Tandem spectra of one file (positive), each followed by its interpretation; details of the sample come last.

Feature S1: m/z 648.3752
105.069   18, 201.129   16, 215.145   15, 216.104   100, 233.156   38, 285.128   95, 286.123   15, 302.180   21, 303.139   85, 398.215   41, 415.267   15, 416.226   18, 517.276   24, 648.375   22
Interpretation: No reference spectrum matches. No formula scored well. Retention time: 191 s.

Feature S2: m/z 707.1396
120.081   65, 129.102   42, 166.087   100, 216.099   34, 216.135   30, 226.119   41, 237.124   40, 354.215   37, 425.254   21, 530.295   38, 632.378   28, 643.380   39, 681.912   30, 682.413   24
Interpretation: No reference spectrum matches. No formula scored well. Retention time: 214 s.

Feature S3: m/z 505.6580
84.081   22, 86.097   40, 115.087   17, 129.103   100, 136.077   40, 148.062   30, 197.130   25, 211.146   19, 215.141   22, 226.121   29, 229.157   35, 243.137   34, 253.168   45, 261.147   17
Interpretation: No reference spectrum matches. No formula scored well. By mass alone: 115.087 C5H11N2O+, 86.097 C5H12N+, 84.081 C5H10N+. Possible markers: 86.097 (leucine or isoleucine immonium), 84.081 (lysine or pipecolate immonium). Retention time: 179 s.

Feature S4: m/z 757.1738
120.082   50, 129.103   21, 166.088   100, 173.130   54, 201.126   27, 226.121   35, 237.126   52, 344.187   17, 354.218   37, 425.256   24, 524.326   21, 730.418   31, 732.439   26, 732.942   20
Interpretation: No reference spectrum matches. No formula scored well. Retention time: 218 s.

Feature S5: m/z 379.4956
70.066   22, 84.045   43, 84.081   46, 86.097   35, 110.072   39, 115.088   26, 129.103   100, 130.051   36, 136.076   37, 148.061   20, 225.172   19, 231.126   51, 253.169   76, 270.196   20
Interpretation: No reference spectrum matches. No formula scored well. By mass alone: 84.081 C5H10N+. Possible markers: 84.081 (lysine or pipecolate immonium). Retention time: 179 s.

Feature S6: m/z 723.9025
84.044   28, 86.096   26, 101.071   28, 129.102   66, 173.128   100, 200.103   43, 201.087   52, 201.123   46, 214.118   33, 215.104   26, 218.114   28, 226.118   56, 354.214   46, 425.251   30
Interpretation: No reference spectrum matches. No formula scored well. By mass alone: 101.071 C4H9N2O+, 86.096 C5H12N+, 84.044 C4H6NO+. Possible markers: 86.096 (leucine or isoleucine immonium), 84.044 (glutamate or glutamine fragment). Retention time: 211 s.

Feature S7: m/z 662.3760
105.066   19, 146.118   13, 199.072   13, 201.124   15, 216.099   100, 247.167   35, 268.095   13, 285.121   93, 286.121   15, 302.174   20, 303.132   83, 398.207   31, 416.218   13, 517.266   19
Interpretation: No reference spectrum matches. Ranked ion formulas (unconfirmed): C38H52N3O7+, score 0.14. Retention time: 215 s.

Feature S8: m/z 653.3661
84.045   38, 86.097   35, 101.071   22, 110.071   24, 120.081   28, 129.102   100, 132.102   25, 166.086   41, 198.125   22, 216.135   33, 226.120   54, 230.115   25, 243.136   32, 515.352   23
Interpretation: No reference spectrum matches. No formula scored well. By mass alone: 132.102 C6H14NO2+, 101.071 C4H9N2O+, 86.097 C5H12N+, 84.045 C4H6NO+. Possible markers: 86.097 (leucine or isoleucine immonium), 84.045 (glutamate or glutamine fragment). Retention time: 214 s.

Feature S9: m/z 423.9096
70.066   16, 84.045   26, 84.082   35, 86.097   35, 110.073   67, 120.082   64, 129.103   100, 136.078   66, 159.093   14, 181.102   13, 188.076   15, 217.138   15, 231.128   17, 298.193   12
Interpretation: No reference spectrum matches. No formula scored well. By mass alone: 86.097 C5H12N+. Possible markers: 86.097 (leucine or isoleucine immonium). Retention time: 182 s.

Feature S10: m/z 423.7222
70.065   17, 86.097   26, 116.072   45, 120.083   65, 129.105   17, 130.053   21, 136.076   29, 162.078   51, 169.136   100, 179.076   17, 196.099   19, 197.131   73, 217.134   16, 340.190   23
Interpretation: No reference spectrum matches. No formula scored well. By mass alone: 86.097 C5H12N+, 70.065 C4H8N+. Possible markers: 86.097 (leucine or isoleucine immonium), 70.065 (proline immonium). Retention time: 222 s.

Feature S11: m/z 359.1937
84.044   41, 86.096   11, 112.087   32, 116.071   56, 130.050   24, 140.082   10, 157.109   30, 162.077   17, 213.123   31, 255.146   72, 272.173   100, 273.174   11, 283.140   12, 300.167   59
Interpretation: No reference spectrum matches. Ranked ion formulas (unconfirmed): C20H27N2O4+, score 0.50. By mass alone: 116.071 C5H10NO2+, 86.096 C5H12N+, 84.044 C4H6NO+. Possible markers: 84.044 (glutamate or glutamine fragment). Retention time: 173 s.

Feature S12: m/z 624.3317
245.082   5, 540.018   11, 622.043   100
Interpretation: Ion formula probably C28H46N7O9+. This ion alone may not settle the call. Some main peaks are unassigned, so the spectrum may be mixed. Retention time: 206 s.

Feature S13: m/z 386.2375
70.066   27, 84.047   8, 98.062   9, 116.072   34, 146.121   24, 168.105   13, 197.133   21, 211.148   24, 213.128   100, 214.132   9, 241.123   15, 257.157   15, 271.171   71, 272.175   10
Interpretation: Ion formula probably C17H32N5O5+. This spectrum alone may not be enough to confirm it. Retention time: 205 s.

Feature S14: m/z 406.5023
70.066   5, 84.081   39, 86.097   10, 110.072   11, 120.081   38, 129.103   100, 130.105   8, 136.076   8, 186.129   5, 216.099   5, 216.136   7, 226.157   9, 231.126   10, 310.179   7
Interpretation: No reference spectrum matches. No formula scored well. By mass alone: 86.097 C5H12N+, 84.081 C5H10N+, 70.066 C4H8N+. Possible markers: 84.081 (lysine or pipecolate immonium). Retention time: 175 s.

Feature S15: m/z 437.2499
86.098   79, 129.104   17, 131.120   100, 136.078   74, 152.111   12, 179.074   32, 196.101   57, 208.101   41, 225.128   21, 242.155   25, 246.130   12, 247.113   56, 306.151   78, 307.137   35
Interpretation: Ion formula probably C25H33N4O3+. A better scan would help confirm this. Retention time: 186 s.

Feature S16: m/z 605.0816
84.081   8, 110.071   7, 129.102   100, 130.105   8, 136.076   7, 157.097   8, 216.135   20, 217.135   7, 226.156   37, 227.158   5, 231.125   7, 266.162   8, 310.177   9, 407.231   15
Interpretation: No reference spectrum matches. No formula scored well. By mass alone: 84.081 C5H10N+. Retention time: 174 s.

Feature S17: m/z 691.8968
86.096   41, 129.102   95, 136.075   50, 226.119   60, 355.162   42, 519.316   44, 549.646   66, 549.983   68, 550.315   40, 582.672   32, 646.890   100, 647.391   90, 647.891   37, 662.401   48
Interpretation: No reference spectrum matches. No formula scored well. By mass alone: 86.096 C5H12N+. Possible markers: 86.096 (leucine or isoleucine immonium). Retention time: 212 s.

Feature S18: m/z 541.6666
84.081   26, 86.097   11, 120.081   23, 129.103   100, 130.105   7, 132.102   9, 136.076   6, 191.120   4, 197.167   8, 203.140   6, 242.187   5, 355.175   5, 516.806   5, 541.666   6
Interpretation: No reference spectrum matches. No formula scored well. By mass alone: 86.097 C5H12N+, 84.081 C5H10N+. Possible markers: 84.081 (lysine or pipecolate immonium). Retention time: 176 s.

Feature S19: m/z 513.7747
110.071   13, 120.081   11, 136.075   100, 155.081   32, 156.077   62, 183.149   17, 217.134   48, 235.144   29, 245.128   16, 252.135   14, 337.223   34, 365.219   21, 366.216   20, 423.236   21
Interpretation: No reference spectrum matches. No formula scored well. Retention time: 210 s.

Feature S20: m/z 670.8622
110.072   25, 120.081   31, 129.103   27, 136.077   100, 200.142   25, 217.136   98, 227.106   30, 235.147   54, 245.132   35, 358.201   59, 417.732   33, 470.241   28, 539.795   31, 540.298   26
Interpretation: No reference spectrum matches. No formula scored well. Retention time: 223 s.

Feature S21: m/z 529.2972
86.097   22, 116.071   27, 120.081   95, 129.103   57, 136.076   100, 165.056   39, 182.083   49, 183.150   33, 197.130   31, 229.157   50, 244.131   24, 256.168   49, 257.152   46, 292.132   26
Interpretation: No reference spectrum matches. No formula scored well. By mass alone: 116.071 C5H10NO2+, 86.097 C5H12N+. Possible markers: 86.097 (leucine or isoleucine immonium). Retention time: 216 s.

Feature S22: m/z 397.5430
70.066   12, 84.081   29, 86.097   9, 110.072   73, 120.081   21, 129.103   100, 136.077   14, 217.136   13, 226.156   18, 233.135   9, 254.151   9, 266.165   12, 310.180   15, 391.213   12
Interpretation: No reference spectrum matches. No formula scored well. By mass alone: 84.081 C5H10N+, 70.066 C4H8N+. Possible markers: 84.081 (lysine or pipecolate immonium). Retention time: 177 s.

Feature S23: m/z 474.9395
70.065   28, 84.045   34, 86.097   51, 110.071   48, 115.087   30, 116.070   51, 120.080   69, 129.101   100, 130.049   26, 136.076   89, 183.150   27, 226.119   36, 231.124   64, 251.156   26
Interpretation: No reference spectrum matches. No formula scored well. By mass alone: 130.049 C5H8NO3+, 116.070 C5H10NO2+, 86.097 C5H12N+, 84.045 C4H6NO+, 70.065 C4H8N+. Possible markers: 86.097 (leucine or isoleucine immonium), 84.045 (glutamate or glutamine fragment), 70.065 (proline immonium). Retention time: 209 s.

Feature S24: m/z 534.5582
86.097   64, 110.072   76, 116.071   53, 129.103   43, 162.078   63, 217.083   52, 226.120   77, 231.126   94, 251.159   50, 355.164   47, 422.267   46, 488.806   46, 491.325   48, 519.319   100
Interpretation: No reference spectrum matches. No formula scored well. By mass alone: 116.071 C5H10NO2+, 86.097 C5H12N+. Possible markers: 86.097 (leucine or isoleucine immonium). Retention time: 177 s.

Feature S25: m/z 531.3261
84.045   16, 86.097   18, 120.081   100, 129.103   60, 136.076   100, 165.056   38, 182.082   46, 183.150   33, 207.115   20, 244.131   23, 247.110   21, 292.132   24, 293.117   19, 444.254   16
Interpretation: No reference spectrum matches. No formula scored well. By mass alone: 86.097 C5H12N+, 84.045 C4H6NO+. Possible markers: 86.097 (leucine or isoleucine immonium), 84.045 (glutamate or glutamine fragment). Retention time: 217 s.

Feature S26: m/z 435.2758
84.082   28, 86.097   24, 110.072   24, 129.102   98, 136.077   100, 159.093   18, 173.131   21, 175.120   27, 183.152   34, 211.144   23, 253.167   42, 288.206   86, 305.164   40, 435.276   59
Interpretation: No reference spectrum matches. No formula scored well. By mass alone: 86.097 C5H12N+. Possible markers: 86.097 (leucine or isoleucine immonium). Retention time: 207 s.

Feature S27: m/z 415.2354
70.065   24 [C4H8N+], 129.104   10, 146.060   10 [C9H8NO+], 159.092   17 [C10H11N2+], 183.149   100 [C10H19N2O+], 185.107   10 [C12H13N2+], 188.072   54, 205.098   27 [C16H13+], 211.143   19 [C11H19N2O2+], 253.167   53 [C17H21N2+ (loss of C5H10N2O4)], 254.171   9, 270.193   28 [C17H24N3+ (loss of C5H7NO4)], 318.183   12, 389.268   12
Interpretation: Ion C22H31N4O4+, likely [M+H]+ of C22H30N4O4; structure open. A better scan would help confirm this. Retention time: 212 s.
Chance of each structure for C22H30N4O4 [M+H]+: CC(C)CC(NC(=O)C1CCCN1)C(=O)NC(Cc1c[nH]c2ccccc12)C(=O)O 17%; CCC(C)C(NC(=O)C1CCCN1)C(=O)NC(Cc1c[nH]c2ccccc12)C(=O)O 13%; none of these 70%

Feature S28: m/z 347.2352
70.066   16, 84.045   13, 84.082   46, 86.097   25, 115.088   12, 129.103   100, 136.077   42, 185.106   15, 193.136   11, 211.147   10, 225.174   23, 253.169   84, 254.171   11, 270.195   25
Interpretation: Ion formula probably C16H32N3O5+. What was isolated is the M+1 isotope of that ion. Retention time: 180 s.

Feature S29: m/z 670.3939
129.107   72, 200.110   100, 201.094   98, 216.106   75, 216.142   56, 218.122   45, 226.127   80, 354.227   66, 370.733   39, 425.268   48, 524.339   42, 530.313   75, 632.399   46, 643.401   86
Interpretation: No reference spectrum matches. No formula scored well. Neutral losses: C6H10O4 to 524.339. Retention time: 197 s.

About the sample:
Source: Mus musculus
Acquired on: impact
Study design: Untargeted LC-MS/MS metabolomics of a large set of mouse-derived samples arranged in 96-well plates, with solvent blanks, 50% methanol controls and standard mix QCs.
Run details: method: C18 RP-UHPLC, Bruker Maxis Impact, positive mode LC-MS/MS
